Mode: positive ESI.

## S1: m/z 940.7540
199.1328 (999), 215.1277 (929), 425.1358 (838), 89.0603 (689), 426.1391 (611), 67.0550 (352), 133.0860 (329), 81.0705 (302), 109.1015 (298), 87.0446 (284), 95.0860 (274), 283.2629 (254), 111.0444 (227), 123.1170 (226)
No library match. No formula scored well. Fragments with one fitting formula: 111.0444 C6H7O2+, 109.1015 C8H13+, 95.0860 C7H11+, 89.0603 C4H9O2+, 87.0446 C4H7O2+, 81.0705 C6H9+, 67.0550 C5H7+. Possible markers: 89.0603 (polyethylene glycol unit). CE 25.

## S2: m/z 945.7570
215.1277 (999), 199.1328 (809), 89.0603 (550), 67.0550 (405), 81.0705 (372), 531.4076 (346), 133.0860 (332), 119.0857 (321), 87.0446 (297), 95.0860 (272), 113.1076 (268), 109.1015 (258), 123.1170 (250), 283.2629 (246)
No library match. No formula scored well. Fragments with one fitting formula: 109.1015 C8H13+, 95.0860 C7H11+, 89.0603 C4H9O2+, 87.0446 C4H7O2+, 81.0705 C6H9+, 67.0550 C5H7+. Possible markers: 89.0603 (polyethylene glycol unit). CE 25.

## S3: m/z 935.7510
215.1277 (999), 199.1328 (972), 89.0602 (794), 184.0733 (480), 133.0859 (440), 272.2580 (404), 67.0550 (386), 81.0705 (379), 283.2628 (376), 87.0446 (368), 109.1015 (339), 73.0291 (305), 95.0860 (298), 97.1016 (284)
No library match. No formula scored well. Fragments with one fitting formula: 109.1015 C8H13+, 97.1016 C7H13+, 95.0860 C7H11+, 89.0602 C4H9O2+, 87.0446 C4H7O2+, 81.0705 C6H9+, 73.0291 C3H5O2+, 67.0550 C5H7+. Possible markers: 89.0602 (polyethylene glycol unit). CE 25.

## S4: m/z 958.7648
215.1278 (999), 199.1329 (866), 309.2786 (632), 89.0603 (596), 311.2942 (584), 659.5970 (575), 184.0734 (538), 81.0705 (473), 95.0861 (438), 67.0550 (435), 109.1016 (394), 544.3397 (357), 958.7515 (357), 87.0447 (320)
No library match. No formula scored well. Fragments with one fitting formula: 109.1016 C8H13+, 95.0861 C7H11+, 89.0603 C4H9O2+, 87.0447 C4H7O2+, 81.0705 C6H9+, 67.0550 C5H7+. Possible markers: 89.0603 (polyethylene glycol unit). CE 25.

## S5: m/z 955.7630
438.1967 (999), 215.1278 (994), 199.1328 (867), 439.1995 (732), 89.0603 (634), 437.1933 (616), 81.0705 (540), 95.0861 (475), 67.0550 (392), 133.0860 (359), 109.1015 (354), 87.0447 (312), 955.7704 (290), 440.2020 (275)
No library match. No formula scored well. Fragments with one fitting formula: 109.1015 C8H13+, 95.0861 C7H11+, 89.0603 C4H9O2+, 87.0447 C4H7O2+, 81.0705 C6H9+, 67.0550 C5H7+. Possible markers: 89.0603 (polyethylene glycol unit). CE 25.

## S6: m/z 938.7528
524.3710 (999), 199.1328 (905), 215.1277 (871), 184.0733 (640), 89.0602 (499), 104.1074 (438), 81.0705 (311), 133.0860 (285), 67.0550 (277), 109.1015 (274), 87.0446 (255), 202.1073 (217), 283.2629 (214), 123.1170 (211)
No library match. No formula scored well. Fragments with one fitting formula: 109.1015 C8H13+, 104.1074 C5H14NO+, 89.0602 C4H9O2+, 87.0446 C4H7O2+, 81.0705 C6H9+, 67.0550 C5H7+. Possible markers: 104.1074 (choline), 89.0602 (polyethylene glycol unit). CE 25.

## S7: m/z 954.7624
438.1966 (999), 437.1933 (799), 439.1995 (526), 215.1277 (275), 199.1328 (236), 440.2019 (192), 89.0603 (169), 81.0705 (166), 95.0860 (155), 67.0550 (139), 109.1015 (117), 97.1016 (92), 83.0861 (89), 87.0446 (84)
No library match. No formula scored well. Fragments with one fitting formula: 109.1015 C8H13+, 97.1016 C7H13+, 95.0860 C7H11+, 89.0603 C4H9O2+, 87.0446 C4H7O2+, 83.0861 C6H11+, 81.0705 C6H9+, 67.0550 C5H7+. Possible markers: 89.0603 (polyethylene glycol unit). CE 25.

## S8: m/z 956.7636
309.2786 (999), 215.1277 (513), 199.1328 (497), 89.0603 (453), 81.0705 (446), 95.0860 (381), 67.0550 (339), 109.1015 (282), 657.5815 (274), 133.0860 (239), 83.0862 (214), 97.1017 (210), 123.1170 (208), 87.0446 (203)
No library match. No formula scored well. Fragments with one fitting formula: 109.1015 C8H13+, 97.1017 C7H13+, 95.0860 C7H11+, 89.0603 C4H9O2+, 87.0446 C4H7O2+, 83.0862 C6H11+, 81.0705 C6H9+, 67.0550 C5H7+. Possible markers: 89.0603 (polyethylene glycol unit). CE 25.

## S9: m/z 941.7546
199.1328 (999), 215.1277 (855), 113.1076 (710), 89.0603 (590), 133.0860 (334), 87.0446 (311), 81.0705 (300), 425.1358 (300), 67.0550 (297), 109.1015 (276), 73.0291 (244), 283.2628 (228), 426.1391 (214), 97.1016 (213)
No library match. No formula scored well. Fragments with one fitting formula: 109.1015 C8H13+, 97.1016 C7H13+, 89.0603 C4H9O2+, 87.0446 C4H7O2+, 81.0705 C6H9+, 73.0291 C3H5O2+, 67.0550 C5H7+. Possible markers: 89.0603 (polyethylene glycol unit). CE 25.

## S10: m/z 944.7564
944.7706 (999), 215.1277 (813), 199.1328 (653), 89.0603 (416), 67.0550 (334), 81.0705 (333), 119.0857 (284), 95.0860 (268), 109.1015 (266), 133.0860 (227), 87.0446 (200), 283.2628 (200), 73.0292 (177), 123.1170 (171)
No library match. No formula scored well. Fragments with one fitting formula: 109.1015 C8H13+, 95.0860 C7H11+, 89.0603 C4H9O2+, 87.0446 C4H7O2+, 81.0705 C6H9+, 73.0292 C3H5O2+, 67.0550 C5H7+. Possible markers: 89.0603 (polyethylene glycol unit). CE 25.

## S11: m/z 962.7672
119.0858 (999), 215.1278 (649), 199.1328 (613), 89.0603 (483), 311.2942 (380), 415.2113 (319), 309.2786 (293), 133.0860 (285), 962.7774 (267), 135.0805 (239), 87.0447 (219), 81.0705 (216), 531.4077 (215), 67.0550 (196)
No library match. No formula scored well. Fragments with one fitting formula: 89.0603 C4H9O2+, 87.0447 C4H7O2+, 81.0705 C6H9+, 67.0550 C5H7+. Possible markers: 89.0603 (polyethylene glycol unit). CE 25.

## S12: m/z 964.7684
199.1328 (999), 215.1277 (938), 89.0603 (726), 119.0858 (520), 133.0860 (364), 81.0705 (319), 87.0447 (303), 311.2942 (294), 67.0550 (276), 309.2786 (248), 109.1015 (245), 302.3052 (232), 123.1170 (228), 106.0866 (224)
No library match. No formula scored well. Fragments with one fitting formula: 109.1015 C8H13+, 106.0866 C4H12NO2+, 89.0603 C4H9O2+, 87.0447 C4H7O2+, 81.0705 C6H9+, 67.0550 C5H7+. Possible markers: 89.0603 (polyethylene glycol unit). CE 25.

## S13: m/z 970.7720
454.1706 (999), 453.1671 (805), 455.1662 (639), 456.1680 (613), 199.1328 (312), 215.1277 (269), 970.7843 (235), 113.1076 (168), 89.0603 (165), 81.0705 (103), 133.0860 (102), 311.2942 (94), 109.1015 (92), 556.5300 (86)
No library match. No formula scored well. Fragments with one fitting formula: 109.1015 C8H13+, 89.0603 C4H9O2+, 81.0705 C6H9+. Possible markers: 89.0603 (polyethylene glycol unit). CE 25.

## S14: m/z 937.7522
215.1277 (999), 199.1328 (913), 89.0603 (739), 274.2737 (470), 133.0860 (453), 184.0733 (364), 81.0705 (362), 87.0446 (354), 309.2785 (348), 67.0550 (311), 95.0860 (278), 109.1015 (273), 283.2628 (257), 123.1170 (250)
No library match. No formula scored well. Fragments with one fitting formula: 109.1015 C8H13+, 95.0860 C7H11+, 89.0603 C4H9O2+, 87.0446 C4H7O2+, 81.0705 C6H9+, 67.0550 C5H7+. Possible markers: 89.0603 (polyethylene glycol unit). CE 25.

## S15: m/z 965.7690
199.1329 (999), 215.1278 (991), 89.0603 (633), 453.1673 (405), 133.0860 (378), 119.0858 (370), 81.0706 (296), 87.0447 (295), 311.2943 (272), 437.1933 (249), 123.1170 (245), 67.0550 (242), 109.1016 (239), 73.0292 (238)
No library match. No formula scored well. Fragments with one fitting formula: 109.1016 C8H13+, 89.0603 C4H9O2+, 87.0447 C4H7O2+, 81.0706 C6H9+, 73.0292 C3H5O2+, 67.0550 C5H7+. Possible markers: 89.0603 (polyethylene glycol unit). CE 25.

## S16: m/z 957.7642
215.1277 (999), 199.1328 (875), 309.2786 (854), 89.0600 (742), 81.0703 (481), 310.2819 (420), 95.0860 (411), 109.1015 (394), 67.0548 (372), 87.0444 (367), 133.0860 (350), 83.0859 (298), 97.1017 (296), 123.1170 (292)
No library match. No formula scored well. Fragments with one fitting formula: 109.1015 C8H13+, 97.1017 C7H13+, 95.0860 C7H11+, 89.0600 C4H9O2+, 87.0444 C4H7O2+, 83.0859 C6H11+, 81.0703 C6H9+, 67.0548 C5H7+. Possible markers: 89.0600 (polyethylene glycol unit). CE 25.

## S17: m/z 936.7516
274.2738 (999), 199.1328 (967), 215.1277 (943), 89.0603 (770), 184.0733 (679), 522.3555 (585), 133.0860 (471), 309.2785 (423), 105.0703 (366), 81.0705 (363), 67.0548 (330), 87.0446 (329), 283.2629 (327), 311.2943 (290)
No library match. No formula scored well. Fragments with one fitting formula: 105.0703 C8H9+, 89.0603 C4H9O2+, 87.0446 C4H7O2+, 81.0705 C6H9+, 67.0548 C5H7+. Possible markers: 89.0603 (polyethylene glycol unit). CE 25.

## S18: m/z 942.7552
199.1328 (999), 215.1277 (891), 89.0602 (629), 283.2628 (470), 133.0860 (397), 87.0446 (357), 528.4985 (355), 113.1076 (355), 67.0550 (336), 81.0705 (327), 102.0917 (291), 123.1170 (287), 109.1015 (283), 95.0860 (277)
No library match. No formula scored well. Fragments with one fitting formula: 109.1015 C8H13+, 102.0917 C5H12NO+, 95.0860 C7H11+, 89.0602 C4H9O2+, 87.0446 C4H7O2+, 81.0705 C6H9+, 67.0550 C5H7+. Possible markers: 89.0602 (polyethylene glycol unit). CE 25.

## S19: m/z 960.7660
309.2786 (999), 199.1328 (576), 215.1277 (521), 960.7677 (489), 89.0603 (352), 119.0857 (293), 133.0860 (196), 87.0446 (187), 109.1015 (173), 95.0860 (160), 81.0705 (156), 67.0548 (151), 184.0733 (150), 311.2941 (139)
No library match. No formula scored well. Fragments with one fitting formula: 109.1015 C8H13+, 95.0860 C7H11+, 89.0603 C4H9O2+, 87.0446 C4H7O2+, 81.0705 C6H9+, 67.0548 C5H7+. Possible markers: 89.0603 (polyethylene glycol unit). CE 25.

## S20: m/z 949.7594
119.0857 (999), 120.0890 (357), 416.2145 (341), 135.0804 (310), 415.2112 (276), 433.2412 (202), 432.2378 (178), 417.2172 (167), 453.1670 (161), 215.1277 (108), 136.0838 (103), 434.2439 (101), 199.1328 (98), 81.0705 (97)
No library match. No formula scored well. Fragments with one fitting formula: 81.0705 C6H9+. CE 25.

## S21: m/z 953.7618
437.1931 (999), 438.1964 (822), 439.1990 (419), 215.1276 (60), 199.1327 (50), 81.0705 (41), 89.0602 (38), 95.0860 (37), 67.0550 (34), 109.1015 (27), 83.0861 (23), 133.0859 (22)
Ion formula probably C61H102NaO6+. CE 25.

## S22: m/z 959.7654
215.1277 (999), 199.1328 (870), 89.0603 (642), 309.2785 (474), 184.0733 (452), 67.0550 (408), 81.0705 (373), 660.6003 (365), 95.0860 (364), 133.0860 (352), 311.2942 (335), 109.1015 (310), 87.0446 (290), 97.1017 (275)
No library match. No formula scored well. Fragments with one fitting formula: 109.1015 C8H13+, 97.1017 C7H13+, 95.0860 C7H11+, 89.0603 C4H9O2+, 87.0446 C4H7O2+, 81.0705 C6H9+, 67.0550 C5H7+. Possible markers: 89.0603 (polyethylene glycol unit). CE 25.

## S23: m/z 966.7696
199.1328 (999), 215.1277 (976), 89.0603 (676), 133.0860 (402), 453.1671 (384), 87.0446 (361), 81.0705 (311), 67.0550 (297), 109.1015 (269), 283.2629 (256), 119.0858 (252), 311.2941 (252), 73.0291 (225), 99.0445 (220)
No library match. No formula scored well. Fragments with one fitting formula: 109.1015 C8H13+, 99.0445 C5H7O2+, 89.0603 C4H9O2+, 87.0446 C4H7O2+, 81.0705 C6H9+, 73.0291 C3H5O2+, 67.0550 C5H7+. Possible markers: 89.0603 (polyethylene glycol unit). CE 25.

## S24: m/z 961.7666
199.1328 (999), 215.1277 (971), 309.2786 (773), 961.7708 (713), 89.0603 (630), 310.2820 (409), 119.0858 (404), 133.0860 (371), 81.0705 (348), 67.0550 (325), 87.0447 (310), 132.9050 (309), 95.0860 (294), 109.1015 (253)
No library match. No formula scored well. Fragments with one fitting formula: 109.1015 C8H13+, 95.0860 C7H11+, 89.0603 C4H9O2+, 87.0447 C4H7O2+, 81.0705 C6H9+, 67.0550 C5H7+. Possible markers: 89.0603 (polyethylene glycol unit). CE 25.

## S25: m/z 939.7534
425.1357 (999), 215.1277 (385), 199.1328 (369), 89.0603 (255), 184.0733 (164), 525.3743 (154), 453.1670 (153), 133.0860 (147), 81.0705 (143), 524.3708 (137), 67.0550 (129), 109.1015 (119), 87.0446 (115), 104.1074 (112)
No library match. No formula scored well. Fragments with one fitting formula: 109.1015 C8H13+, 104.1074 C5H14NO+, 89.0603 C4H9O2+, 87.0446 C4H7O2+, 81.0705 C6H9+, 67.0550 C5H7+. Possible markers: 89.0603 (polyethylene glycol unit). CE 25.

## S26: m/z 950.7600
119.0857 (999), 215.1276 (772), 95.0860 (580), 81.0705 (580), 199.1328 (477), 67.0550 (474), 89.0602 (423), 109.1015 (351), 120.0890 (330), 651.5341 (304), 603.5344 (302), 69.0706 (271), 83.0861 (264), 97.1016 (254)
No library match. No formula scored well. Fragments with one fitting formula: 109.1015 C8H13+, 97.1016 C7H13+, 95.0860 C7H11+, 89.0602 C4H9O2+, 83.0861 C6H11+, 81.0705 C6H9+, 69.0706 C5H9+, 67.0550 C5H7+. Possible markers: 89.0602 (polyethylene glycol unit). CE 25.

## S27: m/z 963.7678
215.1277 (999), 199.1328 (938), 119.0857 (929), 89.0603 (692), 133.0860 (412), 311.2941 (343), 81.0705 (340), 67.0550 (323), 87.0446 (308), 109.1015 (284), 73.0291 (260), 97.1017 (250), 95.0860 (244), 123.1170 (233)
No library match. No formula scored well. Fragments with one fitting formula: 109.1015 C8H13+, 97.1017 C7H13+, 95.0860 C7H11+, 89.0603 C4H9O2+, 87.0446 C4H7O2+, 81.0705 C6H9+, 73.0291 C3H5O2+, 67.0550 C5H7+. Possible markers: 89.0603 (polyethylene glycol unit). CE 25.

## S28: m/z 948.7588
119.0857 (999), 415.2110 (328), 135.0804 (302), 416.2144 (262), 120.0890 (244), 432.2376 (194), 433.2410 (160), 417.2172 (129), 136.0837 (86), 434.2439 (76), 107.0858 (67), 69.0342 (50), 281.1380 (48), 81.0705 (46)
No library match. No formula scored well. Fragments with one fitting formula: 107.0858 C8H11+, 69.0342 C4H5O+. CE 25.

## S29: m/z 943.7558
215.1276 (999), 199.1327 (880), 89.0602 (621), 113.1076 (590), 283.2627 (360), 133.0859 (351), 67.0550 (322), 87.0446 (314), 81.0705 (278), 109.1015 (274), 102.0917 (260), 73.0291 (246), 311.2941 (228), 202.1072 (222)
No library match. No formula scored well. Fragments with one fitting formula: 109.1015 C8H13+, 102.0917 C5H12NO+, 89.0602 C4H9O2+, 87.0446 C4H7O2+, 81.0705 C6H9+, 73.0291 C3H5O2+, 67.0550 C5H7+. Possible markers: 89.0602 (polyethylene glycol unit). CE 25.

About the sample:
Species: Mus musculus
Acquired on: Thermo Q Exactive Plus Orbitrap
Sample: treatment: vehicle (PBS); material: liver; time: 12 weeks; condition: PBS; sample source: Liver; chromatography: None (Direct infusion)
Dataset: Investigation of Hepatic Lipid Alterations Following and Nanoplastic-Ingestion
Repository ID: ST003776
